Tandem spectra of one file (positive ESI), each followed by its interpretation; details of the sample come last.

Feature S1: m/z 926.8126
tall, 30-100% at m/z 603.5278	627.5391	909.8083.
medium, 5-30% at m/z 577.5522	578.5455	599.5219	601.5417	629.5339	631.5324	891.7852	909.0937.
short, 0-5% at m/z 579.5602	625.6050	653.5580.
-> Composition C59H108NO6+; not identified further. This scan alone may not settle the call. RT = 1664 s

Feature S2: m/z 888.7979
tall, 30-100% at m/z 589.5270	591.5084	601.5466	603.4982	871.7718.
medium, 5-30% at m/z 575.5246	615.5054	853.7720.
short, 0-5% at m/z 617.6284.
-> Tentative composition C56H106NO6+. Estimated probability 0.83. RT = 1670 s.
Fragment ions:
871.7718 = C56H103O6+
603.4982 = C38H67O5+
575.5246 = C34H71O6+

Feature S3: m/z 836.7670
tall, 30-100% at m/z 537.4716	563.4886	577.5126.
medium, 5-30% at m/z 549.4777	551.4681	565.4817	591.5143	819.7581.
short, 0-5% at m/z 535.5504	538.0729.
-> Tentative composition C52H102NO6+. This scan alone may not settle the call. RT = 1670 s

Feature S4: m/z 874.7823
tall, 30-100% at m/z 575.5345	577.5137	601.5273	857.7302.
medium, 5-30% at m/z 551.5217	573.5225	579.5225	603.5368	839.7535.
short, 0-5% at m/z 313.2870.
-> Composition C55H104NO6+; not identified further. RT = 1672 s

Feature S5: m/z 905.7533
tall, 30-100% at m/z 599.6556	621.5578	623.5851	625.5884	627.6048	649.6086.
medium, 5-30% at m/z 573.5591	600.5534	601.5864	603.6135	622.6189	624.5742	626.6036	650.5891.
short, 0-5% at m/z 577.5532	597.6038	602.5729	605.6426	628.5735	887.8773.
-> Composition C57H102NaO6+; not identified further. Likely class: Glycerolipids. This scan alone may not settle the call. Estimated probability 0.94. RT = 1672 s.
Fragment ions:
649.6086 = C40H82NaO4+
601.5864 = C39H78NaO2+

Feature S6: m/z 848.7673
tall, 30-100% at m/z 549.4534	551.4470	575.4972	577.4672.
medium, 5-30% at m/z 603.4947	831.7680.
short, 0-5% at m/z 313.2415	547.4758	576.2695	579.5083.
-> Tentative composition C53H102NO6+. This scan alone may not settle the call. Some main peaks are unassigned, so the spectrum may be mixed. RT = 1672 s

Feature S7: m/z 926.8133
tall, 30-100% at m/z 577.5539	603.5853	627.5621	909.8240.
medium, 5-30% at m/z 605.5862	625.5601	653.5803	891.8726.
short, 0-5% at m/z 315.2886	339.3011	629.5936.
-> Tentative composition C59H108NO6+. RT = 1674 s

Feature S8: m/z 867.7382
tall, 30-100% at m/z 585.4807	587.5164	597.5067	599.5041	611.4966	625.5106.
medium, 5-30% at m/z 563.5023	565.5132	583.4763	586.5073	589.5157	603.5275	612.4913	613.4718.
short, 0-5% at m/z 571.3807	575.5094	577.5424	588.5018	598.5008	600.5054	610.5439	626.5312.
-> Composition C54H100NaO6+; not identified further. This scan alone may not settle the call. RT = 1675 s

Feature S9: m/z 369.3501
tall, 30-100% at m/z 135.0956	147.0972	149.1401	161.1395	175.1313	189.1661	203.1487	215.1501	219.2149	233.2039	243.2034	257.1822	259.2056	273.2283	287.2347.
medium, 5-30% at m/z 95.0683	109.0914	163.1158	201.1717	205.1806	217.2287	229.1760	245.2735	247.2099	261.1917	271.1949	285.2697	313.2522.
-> Tentative composition C27H45+. This scan alone may not settle the call. Some main peaks are unassigned, so the spectrum may be mixed. RT = 1676 s

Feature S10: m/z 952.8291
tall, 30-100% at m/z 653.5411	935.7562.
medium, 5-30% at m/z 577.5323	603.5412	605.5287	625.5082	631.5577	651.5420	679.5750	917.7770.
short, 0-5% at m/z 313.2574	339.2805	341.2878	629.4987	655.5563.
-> Composition C61H110NO6+; not identified further. This scan alone may not settle the call. RT = 1676 s

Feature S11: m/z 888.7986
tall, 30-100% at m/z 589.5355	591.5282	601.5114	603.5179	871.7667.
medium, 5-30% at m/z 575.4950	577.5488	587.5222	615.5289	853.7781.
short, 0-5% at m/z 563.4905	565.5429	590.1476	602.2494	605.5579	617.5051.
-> Composition C56H106NO6+; not identified further. This scan alone may not settle the call. RT = 1678 s

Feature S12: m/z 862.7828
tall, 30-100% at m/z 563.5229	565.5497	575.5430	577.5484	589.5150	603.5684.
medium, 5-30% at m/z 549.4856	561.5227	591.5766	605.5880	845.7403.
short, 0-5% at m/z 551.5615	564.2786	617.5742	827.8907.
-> Tentative composition C54H104NO6+. RT = 1678 s

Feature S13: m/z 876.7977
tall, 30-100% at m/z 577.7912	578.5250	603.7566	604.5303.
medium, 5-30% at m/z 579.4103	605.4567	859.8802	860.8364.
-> Composition C55H106NO6+; not identified further. This scan alone may not settle the call. RT = 1679 s

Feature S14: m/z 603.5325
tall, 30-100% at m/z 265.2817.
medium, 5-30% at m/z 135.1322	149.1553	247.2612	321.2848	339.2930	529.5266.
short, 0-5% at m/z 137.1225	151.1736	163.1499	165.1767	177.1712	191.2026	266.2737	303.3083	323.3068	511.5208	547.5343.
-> Tentative composition C39H71O4+. Some main peaks are unassigned, so the spectrum may be mixed. RT = 1680 s

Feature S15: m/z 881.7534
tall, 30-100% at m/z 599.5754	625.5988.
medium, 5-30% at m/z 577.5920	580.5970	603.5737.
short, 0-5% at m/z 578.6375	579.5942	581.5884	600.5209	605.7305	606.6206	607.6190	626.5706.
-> Likely formula C55H102O6 ([M+Na]+, ion C55H102NaO6+). This scan alone may not settle the call. Estimated probability 0.91. RT = 1683 s.
Fragment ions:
599.5754 = C41H75O2+
577.5920 = C39H77O2+

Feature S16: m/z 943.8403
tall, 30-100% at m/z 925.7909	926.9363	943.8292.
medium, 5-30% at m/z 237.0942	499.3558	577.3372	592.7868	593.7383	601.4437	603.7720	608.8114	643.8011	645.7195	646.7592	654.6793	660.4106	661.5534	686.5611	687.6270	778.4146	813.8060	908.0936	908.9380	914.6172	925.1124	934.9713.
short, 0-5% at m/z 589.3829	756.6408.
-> Tentative composition C59H111N2O6+. This ion alone may not settle the call. Some main peaks are unassigned, so the spectrum may be mixed. RT = 1684 s

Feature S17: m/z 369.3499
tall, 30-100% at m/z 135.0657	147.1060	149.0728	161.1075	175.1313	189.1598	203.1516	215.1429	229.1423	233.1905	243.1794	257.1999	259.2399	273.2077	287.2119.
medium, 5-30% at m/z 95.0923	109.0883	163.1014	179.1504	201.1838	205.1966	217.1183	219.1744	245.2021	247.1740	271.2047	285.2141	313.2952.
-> Tentative composition C27H45+. This scan alone may not settle the call. Some main peaks are unassigned, so the spectrum may be mixed. RT = 1686 s

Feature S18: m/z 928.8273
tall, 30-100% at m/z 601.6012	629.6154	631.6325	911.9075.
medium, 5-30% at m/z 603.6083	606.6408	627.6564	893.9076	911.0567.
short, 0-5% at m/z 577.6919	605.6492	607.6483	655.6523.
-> Composition C59H110NO6+; not identified further. This scan alone may not settle the call. RT = 1686 s

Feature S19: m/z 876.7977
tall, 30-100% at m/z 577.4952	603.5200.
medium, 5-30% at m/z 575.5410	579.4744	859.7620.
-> Tentative composition C55H106NO6+. Some main peaks are unassigned, so the spectrum may be mixed. RT = 1688 s

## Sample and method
Sample origin: Homo sapiens
Mass spectrometer: LTQ Velos ETD
Study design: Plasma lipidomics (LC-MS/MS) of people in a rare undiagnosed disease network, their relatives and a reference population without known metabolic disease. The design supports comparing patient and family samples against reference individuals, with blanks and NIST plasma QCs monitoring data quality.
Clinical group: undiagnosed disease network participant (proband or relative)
Method: LC-MS/MS lipidomics positive mode
Material: blood plasma
Dataset: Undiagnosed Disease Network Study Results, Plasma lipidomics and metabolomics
